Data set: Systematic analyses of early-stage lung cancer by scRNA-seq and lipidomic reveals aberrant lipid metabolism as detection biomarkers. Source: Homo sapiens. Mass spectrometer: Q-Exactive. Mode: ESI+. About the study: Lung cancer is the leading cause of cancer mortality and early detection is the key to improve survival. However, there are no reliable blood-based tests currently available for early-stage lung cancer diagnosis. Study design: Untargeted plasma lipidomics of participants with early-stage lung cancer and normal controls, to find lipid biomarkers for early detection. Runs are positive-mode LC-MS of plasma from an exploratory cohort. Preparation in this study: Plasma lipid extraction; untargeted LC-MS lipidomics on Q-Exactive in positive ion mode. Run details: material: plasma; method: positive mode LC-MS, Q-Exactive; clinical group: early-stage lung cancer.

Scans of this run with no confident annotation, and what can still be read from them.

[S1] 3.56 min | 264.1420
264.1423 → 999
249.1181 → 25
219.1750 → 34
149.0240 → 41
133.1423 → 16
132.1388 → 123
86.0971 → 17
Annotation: Small ions: 132.1388 C7H18NO+, 86.0971 C5H12N+. Formula: undetermined. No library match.

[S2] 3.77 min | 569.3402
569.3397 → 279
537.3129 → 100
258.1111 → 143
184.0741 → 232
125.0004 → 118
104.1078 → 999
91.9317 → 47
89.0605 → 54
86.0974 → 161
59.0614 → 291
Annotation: Small ions: 104.1078 C5H14NO+, 89.0605 C4H9O2+, 86.0974 C5H12N+, 59.0614 C2H7N2+. Formula: undetermined. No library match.

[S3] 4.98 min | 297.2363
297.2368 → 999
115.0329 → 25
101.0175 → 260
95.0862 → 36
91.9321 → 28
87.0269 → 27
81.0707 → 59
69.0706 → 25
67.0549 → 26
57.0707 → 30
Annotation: Small ions: 95.0862 C7H11+, 81.0707 C6H9+, 69.0706 C5H9+, 67.0549 C5H7+, 57.0707 C4H9+. Tentative formulas, best first: C17H33N2S+, score 0.39. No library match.

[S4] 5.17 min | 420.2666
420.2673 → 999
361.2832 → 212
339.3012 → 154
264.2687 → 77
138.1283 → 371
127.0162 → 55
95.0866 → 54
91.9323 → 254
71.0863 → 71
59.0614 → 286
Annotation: The ion is C26H34N3O2+. Another ion of the same compound would help confirm this.

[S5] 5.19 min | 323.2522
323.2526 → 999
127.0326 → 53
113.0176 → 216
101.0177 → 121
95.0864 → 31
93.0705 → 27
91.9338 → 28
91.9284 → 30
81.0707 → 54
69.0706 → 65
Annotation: Small ions: 95.0864 C7H11+, 93.0705 C7H9+, 81.0707 C6H9+, 69.0706 C5H9+. Tentative formulas, best first: C19H35N2S+, score 0.35. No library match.

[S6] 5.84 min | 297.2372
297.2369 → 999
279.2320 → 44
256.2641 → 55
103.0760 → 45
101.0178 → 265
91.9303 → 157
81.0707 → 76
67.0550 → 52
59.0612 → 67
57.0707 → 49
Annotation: Small ions: 81.0707 C6H9+, 67.0550 C5H7+, 59.0612 C2H7N2+, 57.0707 C4H9+. Formula: undetermined. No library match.

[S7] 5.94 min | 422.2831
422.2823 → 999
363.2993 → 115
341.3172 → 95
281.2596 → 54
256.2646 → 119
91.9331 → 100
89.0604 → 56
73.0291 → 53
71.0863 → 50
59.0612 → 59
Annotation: Small ions: 89.0604 C4H9O2+, 73.0291 C3H5O2+, 71.0863 C5H11+, 59.0612 C2H7N2+. Formula: undetermined. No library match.

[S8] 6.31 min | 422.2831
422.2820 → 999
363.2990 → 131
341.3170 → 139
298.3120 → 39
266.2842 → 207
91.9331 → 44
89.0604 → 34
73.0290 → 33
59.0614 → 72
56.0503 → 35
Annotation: Small ions: 89.0604 C4H9O2+, 73.0290 C3H5O2+, 59.0614 C2H7N2+, 56.0503 C3H6N+. Formula: undetermined. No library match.

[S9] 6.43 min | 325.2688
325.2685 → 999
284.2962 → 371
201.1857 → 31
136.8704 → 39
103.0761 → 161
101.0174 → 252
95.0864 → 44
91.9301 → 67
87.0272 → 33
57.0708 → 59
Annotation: Small ions: 95.0864 C7H11+, 57.0708 C4H9+. Formula: undetermined. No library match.

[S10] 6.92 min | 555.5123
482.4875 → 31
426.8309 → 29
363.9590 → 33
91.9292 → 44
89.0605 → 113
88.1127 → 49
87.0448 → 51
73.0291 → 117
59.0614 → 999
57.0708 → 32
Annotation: Tentative formulas, best first: C33H67N2O4+, score 0.75. If right, neutral C33H66N2O4, [M+H]+. Assuming C33H67N2O4+: main product ions: 88.1127 C5H14N+, 87.0448 C4H7O2+, 73.0291 C3H5O2+, 59.0614 C2H7N2+. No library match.

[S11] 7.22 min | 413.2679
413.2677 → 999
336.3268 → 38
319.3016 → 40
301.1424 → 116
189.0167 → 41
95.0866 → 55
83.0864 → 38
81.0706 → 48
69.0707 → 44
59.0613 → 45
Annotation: [M+Na]+ of C24H38O4; a weak lead is Diisooctyl phthalate, CC(C)CCCCCOC(=O)c1ccccc1C(=O)OCCCCCC(C)C or something close to it. A better scan would help confirm this. Estimated probability 0.52.
Structure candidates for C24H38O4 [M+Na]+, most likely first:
0.30 Dioctyl Phthalate, CCCCCCCCOC(=O)c1ccccc1C(=O)OCCCCCCCC
0.07 Diisooctyl phthalate, CC(C)CCCCCOC(=O)c1ccccc1C(=O)OCCCCCC(C)C
0.63 other

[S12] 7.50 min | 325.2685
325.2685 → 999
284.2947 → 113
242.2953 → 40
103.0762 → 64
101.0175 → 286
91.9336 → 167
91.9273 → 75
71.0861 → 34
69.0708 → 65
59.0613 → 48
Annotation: Small ions: 71.0861 C5H11+, 69.0708 C5H9+, 59.0613 C2H7N2+. Formula: undetermined. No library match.

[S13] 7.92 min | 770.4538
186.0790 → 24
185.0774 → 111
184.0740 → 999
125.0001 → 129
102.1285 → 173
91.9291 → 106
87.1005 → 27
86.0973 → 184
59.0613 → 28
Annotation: Small ions: 102.1285 C6H16N+, 86.0973 C5H12N+. Formula: undetermined. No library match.

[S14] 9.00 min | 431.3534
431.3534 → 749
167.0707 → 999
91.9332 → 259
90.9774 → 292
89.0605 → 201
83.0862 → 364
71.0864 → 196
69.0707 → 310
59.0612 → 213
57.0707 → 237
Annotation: Fragment formulas: 167.0707 C9H11O3+, 83.0862 C6H11+, 69.0707 C5H9+. Ion formula probably C28H47O3+. Estimated probability 0.54.

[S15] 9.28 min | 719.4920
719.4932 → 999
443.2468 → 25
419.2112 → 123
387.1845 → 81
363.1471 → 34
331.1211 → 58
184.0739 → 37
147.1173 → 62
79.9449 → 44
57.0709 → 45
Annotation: Small ions: 147.1173 C11H15+, 57.0709 C4H9+. Formula: undetermined. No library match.

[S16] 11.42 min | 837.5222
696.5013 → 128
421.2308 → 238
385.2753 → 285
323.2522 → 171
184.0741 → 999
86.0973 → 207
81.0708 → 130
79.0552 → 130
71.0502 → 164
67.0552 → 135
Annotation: Small ions: 86.0973 C5H12N+, 81.0708 C6H9+, 79.0552 C6H7+, 71.0502 C4H7O+, 67.0552 C5H7+. Formula: undetermined. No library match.

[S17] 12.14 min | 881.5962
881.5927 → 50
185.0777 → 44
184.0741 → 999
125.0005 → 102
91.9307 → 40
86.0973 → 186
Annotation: Ion formula probably C45H87NO13P+. What was isolated is the M+1 isotope of that ion. Estimated probability 0.68.

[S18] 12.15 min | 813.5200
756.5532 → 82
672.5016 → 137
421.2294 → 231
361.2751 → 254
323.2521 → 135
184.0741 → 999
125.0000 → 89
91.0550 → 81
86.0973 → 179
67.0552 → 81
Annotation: Neutral losses: C2H8NO4P to 672.5016. Small ions: 91.0550 C7H7+, 86.0973 C5H12N+, 67.0552 C5H7+. Formula: undetermined. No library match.

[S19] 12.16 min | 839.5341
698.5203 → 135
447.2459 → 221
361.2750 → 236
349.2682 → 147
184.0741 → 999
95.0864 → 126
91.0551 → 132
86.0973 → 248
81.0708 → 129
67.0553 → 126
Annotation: Neutral losses: C2H8NO4P to 698.5203. Small ions: 95.0864 C7H11+, 91.0551 C7H7+, 86.0973 C5H12N+, 81.0708 C6H9+, 67.0553 C5H7+. Formula: undetermined. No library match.

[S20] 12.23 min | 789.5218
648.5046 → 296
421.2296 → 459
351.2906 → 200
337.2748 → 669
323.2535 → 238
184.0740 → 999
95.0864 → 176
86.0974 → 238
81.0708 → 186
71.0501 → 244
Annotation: Neutral losses: C2H8NO4P to 648.5046. Small ions: 95.0864 C7H11+, 86.0974 C5H12N+, 81.0708 C6H9+, 71.0501 C4H7O+. Formula: undetermined. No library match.

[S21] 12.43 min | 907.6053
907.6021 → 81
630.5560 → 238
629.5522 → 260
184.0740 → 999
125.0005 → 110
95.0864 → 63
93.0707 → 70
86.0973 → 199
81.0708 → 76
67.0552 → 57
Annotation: Small ions: 95.0864 C7H11+, 93.0707 C7H9+, 86.0973 C5H12N+, 81.0708 C6H9+, 67.0552 C5H7+. Formula: undetermined. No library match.

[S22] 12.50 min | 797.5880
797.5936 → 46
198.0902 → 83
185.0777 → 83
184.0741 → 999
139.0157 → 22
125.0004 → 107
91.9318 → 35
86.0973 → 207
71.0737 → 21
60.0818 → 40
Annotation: Ion formula probably C45H83NO8P+.

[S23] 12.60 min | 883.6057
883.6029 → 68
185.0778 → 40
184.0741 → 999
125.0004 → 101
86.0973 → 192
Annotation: Ion formula probably C45H89NO13P+. What was isolated is the M+1 isotope of that ion. Estimated probability 0.54.

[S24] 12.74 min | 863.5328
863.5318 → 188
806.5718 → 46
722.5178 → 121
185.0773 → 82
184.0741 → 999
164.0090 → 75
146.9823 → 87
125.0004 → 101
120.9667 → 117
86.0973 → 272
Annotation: Neutral losses: C2H8NO4P to 722.5178. Small ions: 86.0973 C5H12N+. Formula: undetermined. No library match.

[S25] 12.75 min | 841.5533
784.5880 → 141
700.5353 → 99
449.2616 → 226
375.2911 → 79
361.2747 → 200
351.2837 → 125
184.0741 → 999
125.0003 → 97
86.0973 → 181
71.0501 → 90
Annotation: Small ions: 86.0973 C5H12N+, 71.0501 C4H7O+. Formula: undetermined. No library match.

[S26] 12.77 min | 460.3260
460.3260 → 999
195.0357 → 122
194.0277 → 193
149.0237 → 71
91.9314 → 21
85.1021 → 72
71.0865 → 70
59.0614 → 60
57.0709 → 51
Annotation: Small ions: 85.1021 C6H13+, 71.0865 C5H11+, 59.0614 C2H7N2+, 57.0709 C4H9+. Formula: undetermined. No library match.

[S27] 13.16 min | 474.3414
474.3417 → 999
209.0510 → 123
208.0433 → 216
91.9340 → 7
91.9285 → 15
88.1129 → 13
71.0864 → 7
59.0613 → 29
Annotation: Small ions: 88.1129 C5H14N+, 59.0613 C2H7N2+. Formula: undetermined. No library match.

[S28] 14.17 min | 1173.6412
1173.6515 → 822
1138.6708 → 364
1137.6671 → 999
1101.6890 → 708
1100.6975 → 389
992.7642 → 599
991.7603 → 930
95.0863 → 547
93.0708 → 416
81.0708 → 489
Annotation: Neutral losses: HCl to 1137.6671. Small ions: 95.0863 C7H11+, 93.0708 C7H9+, 81.0708 C6H9+. Formula: undetermined. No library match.

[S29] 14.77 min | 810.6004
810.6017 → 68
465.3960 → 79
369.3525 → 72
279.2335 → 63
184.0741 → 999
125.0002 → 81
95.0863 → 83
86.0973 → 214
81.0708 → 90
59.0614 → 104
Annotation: Main product ions: 184.0741 C5H15NO4P+, 86.0973 C5H12N+, 81.0708 C6H9+. Likely the lipid PC 38:4 (C46H84NO8P, [M+H]+). Estimated probability 0.83.

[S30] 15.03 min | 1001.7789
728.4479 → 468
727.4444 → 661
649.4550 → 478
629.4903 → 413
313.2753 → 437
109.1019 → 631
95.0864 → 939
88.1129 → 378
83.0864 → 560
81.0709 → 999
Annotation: Small ions: 109.1019 C8H13+, 95.0864 C7H11+, 88.1129 C5H14N+, 83.0864 C6H11+, 81.0709 C6H9+. Formula: undetermined. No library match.

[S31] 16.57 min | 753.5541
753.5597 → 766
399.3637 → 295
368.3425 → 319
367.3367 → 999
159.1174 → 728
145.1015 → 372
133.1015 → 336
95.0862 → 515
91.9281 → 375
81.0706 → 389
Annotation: Small ions: 159.1174 C12H15+, 133.1015 C10H13+, 95.0862 C7H11+, 81.0706 C6H9+. Formula: undetermined. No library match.
